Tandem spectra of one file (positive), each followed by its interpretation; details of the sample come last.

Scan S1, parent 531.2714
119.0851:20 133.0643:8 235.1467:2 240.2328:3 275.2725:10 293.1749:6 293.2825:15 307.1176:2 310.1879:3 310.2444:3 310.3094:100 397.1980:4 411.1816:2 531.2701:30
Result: Small ions: 119.0851 C9H11+. Ranked ion formulas (unconfirmed): C25H43N2O8S+ (97% of fragment height). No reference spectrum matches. RT 220 s.

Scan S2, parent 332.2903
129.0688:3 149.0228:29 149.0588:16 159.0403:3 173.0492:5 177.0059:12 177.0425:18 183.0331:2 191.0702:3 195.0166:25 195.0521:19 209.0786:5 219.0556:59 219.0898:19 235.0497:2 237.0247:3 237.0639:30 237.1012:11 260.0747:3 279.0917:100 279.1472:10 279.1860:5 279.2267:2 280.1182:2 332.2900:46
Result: Ion formula C20H39NNaO+; adduct and structure open. Another ion of the same compound would help confirm this. Much of the strong signal is not assigned to this ion. RT 221 s.

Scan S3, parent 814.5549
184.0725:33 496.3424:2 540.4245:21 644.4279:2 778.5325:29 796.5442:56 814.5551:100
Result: Tentative composition C44H81NO10P+. Class: Glycerophospholipids. Estimated probability 0.83. RT 232 s.
Fragment ions: 184.0725 = C5H15NO4P+; 540.4245 = C31H58NO6+; 644.4279 = C34H63NO8P+; 778.5325 = C44H77NO8P+; 796.5442 = C44H79NO9P+; 814.5551 = C44H81NO10P+ (precursor)

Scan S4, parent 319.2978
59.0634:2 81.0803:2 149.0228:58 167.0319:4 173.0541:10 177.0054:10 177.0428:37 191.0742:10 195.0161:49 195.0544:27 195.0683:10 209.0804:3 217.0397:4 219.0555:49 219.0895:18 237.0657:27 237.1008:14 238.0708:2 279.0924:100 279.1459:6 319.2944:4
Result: Tentative composition C22H39O+. Another ion of the same compound would help confirm this. Much of the strong signal is not assigned to this ion. RT 236 s.

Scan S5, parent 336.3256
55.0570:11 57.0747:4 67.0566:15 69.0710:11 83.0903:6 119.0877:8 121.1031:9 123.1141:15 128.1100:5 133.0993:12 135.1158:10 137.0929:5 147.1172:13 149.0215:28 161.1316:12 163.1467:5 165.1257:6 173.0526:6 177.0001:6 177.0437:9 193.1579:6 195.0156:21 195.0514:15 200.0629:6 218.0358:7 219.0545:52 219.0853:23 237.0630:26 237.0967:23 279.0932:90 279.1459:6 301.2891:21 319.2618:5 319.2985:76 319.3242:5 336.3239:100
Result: Tentative composition C22H42NO+. This scan alone may not settle the call. Much of the strong signal is not assigned to this ion. RT 236 s.

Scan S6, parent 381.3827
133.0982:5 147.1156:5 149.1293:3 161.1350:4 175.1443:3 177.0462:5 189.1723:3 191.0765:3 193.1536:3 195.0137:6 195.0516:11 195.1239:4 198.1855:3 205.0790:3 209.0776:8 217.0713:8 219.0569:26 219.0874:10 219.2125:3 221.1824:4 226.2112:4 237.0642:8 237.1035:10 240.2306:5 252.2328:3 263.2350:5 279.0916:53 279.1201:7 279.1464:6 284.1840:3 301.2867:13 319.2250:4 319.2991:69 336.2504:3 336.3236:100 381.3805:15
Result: Ion formula C24H49N2O+; adduct and structure open. This scan alone may not settle the call. RT 237 s.

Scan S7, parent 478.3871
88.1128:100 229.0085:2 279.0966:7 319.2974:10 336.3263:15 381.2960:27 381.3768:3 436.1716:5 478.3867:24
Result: Ion formula C29H52NO4+; adduct and structure open. This scan alone may not settle the call. Estimated probability 0.90. RT 237 s.
Fragment ions: 88.1128 = C5H14N+; 319.2974 = C22H39O+; 336.3263 = C22H42NO+; 478.3867 = C29H52NO4+ (precursor)

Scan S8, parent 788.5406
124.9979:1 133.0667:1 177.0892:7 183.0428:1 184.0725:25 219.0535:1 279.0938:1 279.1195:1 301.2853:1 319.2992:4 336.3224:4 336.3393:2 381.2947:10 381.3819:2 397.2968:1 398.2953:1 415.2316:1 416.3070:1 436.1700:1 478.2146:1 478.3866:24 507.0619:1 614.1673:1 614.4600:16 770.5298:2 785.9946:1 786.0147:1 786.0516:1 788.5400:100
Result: Tentative composition C42H79NO10P+. This scan alone may not settle the call. Estimated probability 0.72. RT 237 s.
Fragment ions: 184.0725 = C5H15NO4P+; 319.2992 = C22H39O+; 478.3866 = C29H52NO4+; 770.5298 = C42H77NO9P+; 788.5400 = C42H79NO10P+ (precursor)

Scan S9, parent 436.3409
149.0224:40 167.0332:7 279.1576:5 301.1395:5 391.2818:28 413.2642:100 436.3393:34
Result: Tentative composition C26H46NO4+. May be an in-source fragment. RT 239 s.

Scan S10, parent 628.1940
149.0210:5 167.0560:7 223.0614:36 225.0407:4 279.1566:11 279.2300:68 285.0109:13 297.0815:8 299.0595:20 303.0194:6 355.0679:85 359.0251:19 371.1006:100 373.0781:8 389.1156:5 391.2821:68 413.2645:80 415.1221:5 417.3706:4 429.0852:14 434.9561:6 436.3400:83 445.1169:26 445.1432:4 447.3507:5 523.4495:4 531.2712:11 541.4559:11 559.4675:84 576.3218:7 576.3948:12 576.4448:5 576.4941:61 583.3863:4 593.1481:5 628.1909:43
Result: Reads as siloxane background ion. This scan alone may not settle the call. Estimated probability 0.90. RT 240 s.

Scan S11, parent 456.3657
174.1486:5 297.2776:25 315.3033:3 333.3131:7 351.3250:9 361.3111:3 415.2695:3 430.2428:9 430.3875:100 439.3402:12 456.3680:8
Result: Tentative composition C26H50NO5+. This scan alone may not settle the call. Much of the strong signal is not assigned to this ion. RT 244 s.

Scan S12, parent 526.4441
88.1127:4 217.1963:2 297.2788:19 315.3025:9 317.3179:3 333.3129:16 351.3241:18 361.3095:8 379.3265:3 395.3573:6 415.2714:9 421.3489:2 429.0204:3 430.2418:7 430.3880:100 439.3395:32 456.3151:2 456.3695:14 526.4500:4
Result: Ranked ion formulas (unconfirmed): C31H60NO5+ (49% of fragment height). Under C31H60NO5+: main product ions: 439.3395 C26H47O5+, 430.3880 C25H52NO4+, 351.3241 C23H43O2+, 333.3129 C23H41O+, 297.2788 C19H37O2+. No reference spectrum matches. RT 245 s.

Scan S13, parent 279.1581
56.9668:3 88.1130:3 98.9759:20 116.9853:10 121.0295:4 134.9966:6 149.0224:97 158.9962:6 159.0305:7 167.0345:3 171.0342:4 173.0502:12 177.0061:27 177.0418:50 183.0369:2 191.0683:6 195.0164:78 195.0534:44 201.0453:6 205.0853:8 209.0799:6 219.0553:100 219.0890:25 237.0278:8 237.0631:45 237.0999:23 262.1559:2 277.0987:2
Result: Ion formula C16H23O4+; adduct and structure open. Much of the strong signal is not assigned to this ion. RT 248 s.

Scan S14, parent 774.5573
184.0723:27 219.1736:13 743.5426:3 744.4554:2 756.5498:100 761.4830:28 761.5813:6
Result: Tentatively the lipid PC 34:2;O (C42H80NO9P, [M+H]+). Estimated probability 0.60. RT 253 s.
Fragment ions: 184.0723 = C5H15NO4P+; 219.1736 = C15H23O+; 756.5498 = C42H79NO8P+

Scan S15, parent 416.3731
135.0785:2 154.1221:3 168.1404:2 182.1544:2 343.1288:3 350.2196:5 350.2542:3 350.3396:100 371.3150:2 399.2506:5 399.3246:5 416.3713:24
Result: Tentative composition C24H50NO4+. This scan alone may not settle the call. Estimated probability 0.69. RT 255 s.
Fragment ions: 350.3396 = C23H44NO+; 416.3713 = C24H50NO4+ (precursor)

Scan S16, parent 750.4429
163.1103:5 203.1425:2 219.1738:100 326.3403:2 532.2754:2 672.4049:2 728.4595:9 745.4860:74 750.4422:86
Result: Tentative composition C44H61N3NaO6+. Estimated probability 0.67. RT 257 s.
Fragment ions: 219.1738 = C15H23O+; 750.4422 = C44H61N3NaO6+ (precursor)
Chance of each structure for C44H61N3O6 [M+Na]+: CC(C)(C)c1cc(Cn2c(=O)n(Cc3cc(C(C)(C)C)c(O)c(C(C)(C)C)c3)c(=O)n(Cc3cc(C(C)(C)C)c(O)c(C(C)(C)C)c3)c2=O)ccc1O, p=0.43; something else, p=0.57

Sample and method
Sample origin: Homo sapiens
Material: plasma
Title: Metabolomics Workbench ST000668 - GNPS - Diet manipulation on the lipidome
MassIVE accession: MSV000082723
